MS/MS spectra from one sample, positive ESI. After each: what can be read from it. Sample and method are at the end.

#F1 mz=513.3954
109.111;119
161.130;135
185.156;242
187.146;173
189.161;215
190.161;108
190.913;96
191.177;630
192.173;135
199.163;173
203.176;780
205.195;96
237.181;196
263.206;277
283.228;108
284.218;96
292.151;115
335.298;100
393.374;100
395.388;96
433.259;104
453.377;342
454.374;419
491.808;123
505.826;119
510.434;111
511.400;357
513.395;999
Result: Tentative composition C33H53O4+. Retention 382 s.

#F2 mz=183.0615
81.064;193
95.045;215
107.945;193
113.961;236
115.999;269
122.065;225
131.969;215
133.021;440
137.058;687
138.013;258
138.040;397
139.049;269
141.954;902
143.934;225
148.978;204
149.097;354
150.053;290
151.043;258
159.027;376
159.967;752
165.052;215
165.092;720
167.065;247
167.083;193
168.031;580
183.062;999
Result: Likely inorganic or metal-containing ion. A better scan would help confirm this. Retention 117 s.

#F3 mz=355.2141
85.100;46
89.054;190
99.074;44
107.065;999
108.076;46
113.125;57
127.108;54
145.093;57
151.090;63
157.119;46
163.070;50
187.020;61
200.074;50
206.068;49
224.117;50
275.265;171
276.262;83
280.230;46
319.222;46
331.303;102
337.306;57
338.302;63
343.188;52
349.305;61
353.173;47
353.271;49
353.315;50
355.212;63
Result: Tentative composition C16H35O6S+. A better scan would help confirm this. Some main peaks are unassigned, so the spectrum may be mixed. Retention 271 s.

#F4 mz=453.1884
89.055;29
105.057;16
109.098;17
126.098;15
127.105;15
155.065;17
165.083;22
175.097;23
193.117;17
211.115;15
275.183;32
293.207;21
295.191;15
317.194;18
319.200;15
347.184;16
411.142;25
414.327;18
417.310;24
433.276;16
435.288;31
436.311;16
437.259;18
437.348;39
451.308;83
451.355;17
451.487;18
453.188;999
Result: Losses from the precursor: C3H6 to 411.142. Retention 271 s.

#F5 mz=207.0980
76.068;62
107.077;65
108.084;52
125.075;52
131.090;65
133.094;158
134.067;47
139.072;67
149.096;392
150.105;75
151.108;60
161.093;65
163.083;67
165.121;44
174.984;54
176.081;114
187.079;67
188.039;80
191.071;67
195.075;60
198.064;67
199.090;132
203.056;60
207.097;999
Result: Losses from the precursor: CH2O2 to 161.093. Retention 146 s.

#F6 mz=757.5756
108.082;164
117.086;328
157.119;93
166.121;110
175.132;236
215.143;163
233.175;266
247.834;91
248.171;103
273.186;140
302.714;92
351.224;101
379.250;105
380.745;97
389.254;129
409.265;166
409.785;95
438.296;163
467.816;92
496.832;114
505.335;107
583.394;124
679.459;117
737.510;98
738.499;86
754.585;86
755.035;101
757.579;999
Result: Low-mass fragments fit 108.082 C7H10N+. Retention 406 s.

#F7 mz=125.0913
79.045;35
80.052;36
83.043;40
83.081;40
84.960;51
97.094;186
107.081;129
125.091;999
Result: Losses from the precursor: H2O to 107.081, C2H2O to 83.081, C3H6 to 83.043. Retention 154 s.

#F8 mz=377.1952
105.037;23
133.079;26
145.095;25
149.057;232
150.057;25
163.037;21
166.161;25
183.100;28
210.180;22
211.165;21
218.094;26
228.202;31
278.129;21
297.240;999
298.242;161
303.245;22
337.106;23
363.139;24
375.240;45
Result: Ion C16H34NaO6S+, likely [M+Na]+ of C16H34O6S; structure open. A better scan would help confirm this. Retention 271 s.
Chance of each structure for C16H34O6S [M+Na]+: 2-(2-dodecoxyethoxy)ethyl hydrogen sulfate, CCCCCCCCCCCCOCCOCCOS(=O)(=O)O, p=0.33; none of these, p=0.67
Peak formulas, by exact mass: 297.240: C16H34NaO3+ (SO3 lost)

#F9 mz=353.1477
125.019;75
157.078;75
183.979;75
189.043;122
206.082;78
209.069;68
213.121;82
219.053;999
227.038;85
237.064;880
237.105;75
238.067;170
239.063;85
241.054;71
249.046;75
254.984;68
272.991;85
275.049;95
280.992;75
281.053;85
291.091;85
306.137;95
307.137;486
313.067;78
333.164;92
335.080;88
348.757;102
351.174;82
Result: Tentative composition C20H21N2O4+. A better scan would help confirm this. Retention 60 s.
Peak formulas, by exact mass: 281.053: C15H9N2O4+ (C5H12 lost); 237.064: C14H9N2O2+ (C6H12O2 lost); 209.069: C13H9N2O+ (C7H12O3 lost); 206.082: C11H12NO3+ (C9H9NO lost)

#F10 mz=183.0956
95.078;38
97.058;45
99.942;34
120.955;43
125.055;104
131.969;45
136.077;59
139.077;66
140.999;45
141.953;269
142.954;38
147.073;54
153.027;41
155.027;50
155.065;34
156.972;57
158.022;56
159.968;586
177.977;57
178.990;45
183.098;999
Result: Likely inorganic or metal-containing ion. A better scan would help confirm this. Retention 80 s.

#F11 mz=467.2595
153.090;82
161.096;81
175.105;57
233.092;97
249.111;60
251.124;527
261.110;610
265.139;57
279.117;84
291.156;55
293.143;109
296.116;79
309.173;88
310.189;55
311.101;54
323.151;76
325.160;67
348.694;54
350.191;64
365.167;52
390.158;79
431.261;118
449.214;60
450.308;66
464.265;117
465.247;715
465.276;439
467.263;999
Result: Tentative composition C25H39O8+. A better scan would help confirm this. Retention 200 s.

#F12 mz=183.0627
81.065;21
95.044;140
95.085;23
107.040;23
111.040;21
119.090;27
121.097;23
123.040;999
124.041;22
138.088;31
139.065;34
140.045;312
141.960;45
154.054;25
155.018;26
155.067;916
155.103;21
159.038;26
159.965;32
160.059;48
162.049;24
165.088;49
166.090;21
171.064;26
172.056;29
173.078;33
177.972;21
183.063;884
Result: Likely Syringaldehyde, COc1cc(C=O)cc(OC)c1O (C9H10O4, [M+H]+). Retention 153 s.

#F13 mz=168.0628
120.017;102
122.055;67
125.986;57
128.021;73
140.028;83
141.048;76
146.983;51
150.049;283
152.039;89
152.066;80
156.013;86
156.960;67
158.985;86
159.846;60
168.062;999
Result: Ion formula C6H11NNaO3+; adduct and structure open. This ion alone may not settle the call. Retention 20 s.

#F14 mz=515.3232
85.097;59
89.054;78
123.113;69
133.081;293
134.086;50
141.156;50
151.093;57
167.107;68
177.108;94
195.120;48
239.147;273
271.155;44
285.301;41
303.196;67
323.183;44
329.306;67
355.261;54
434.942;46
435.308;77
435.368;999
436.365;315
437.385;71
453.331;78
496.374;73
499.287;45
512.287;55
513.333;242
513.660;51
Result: Tentatively CCCCCCCCCCCCCCOCCOCCOCCOCCOCCOS(=O)(=O)O or a related isomer (C24H50O9S, [M+H]+). Likely class: Organic sulfuric acids and derivatives. A better scan would help confirm this. Retention 322 s.
Chance of each structure for C24H50O9S [M+H]+: CCCCCCCCCCCCCCOCCOCCOCCOCCOCCOS(=O)(=O)O, p=0.57; none of these, p=0.43
Peak formulas, by exact mass: 499.287: C23H47O9S+ (CH4 lost); 435.368: C24H51O6+ (SO3 lost); 435.308: C23H47O5S+ (CH4O4 lost); 355.261: C21H39O2S+ (C3H12O7 lost); 329.306: C20H41O3+ (C4H10O6S lost); 271.155: C14H23O5+; 167.107: C10H15O2+

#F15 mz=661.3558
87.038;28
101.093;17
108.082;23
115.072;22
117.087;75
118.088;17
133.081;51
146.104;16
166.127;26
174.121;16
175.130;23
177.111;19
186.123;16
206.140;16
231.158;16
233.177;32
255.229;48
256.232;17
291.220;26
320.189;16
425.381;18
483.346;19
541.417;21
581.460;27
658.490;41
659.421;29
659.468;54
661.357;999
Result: Low-mass fragments fit 174.121 C7H16N3O2+, 108.082 C7H10N+. Retention 367 s.

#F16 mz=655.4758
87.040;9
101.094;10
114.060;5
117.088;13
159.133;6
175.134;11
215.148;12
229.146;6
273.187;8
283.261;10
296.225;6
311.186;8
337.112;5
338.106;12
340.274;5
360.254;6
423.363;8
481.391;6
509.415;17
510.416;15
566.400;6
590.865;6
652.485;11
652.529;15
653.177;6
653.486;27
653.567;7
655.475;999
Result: Losses from the precursor: C6H10O4 to 509.415. Retention 368 s.

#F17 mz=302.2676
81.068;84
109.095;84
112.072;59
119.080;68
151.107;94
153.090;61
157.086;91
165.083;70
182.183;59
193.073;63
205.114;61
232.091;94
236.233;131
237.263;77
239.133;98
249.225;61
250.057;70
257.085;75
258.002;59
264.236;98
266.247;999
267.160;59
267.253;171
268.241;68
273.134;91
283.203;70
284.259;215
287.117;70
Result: Tentative composition C17H36NO3+. Retention 219 s.
Peak formulas, by exact mass: 284.259: C17H34NO2+ (H2O lost); 266.247: C17H32NO+ (2 H2O lost); 157.086: C8H13O3+ (C9H23N lost); 153.090: C9H13O2+ (C8H23NO lost)

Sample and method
Source: Homo sapiens
MS platform: maXis
Material: skin
Clinical group: healthy
Study: DrugMetabolism
